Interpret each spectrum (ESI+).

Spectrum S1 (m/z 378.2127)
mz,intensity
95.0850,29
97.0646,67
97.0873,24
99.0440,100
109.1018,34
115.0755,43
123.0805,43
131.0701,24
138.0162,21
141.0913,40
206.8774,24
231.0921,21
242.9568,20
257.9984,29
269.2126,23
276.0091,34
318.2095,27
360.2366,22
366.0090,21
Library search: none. No formula scored well. Low-mass fragments fit 109.1018 C8H13+, 95.0850 C7H11+. RT 21.7 min.

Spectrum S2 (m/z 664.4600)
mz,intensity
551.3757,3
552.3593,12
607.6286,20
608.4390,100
[M+H]+ of C42H63O4P; best candidate, uncertain: Tris(2,4-di-tert-butylphenyl)phosphate, CC(C)(C)c1ccc(OP(=O)(Oc2ccc(C(C)(C)C)cc2C(C)(C)C)Oc2ccc(C(C)(C)C)cc2C(C)(C)C)c(C(C)(C)C)c1. What was isolated is the M+1 isotope of that ion. RT 21.7 min.

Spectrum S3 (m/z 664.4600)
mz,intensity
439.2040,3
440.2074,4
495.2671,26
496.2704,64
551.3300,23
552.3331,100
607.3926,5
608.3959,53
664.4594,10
[M+H]+ of C42H63O4P; best candidate, uncertain: Tris(2,4-di-tert-butylphenyl)phosphate, CC(C)(C)c1ccc(OP(=O)(Oc2ccc(C(C)(C)C)cc2C(C)(C)C)Oc2ccc(C(C)(C)C)cc2C(C)(C)C)c(C(C)(C)C)c1. What was isolated is the M+1 isotope of that ion. RT 21.6 min.

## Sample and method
Instrument: LTQ Velos ETD
Run type: blank
Method: LC-MS/MS lipidomics, positive mode
Title: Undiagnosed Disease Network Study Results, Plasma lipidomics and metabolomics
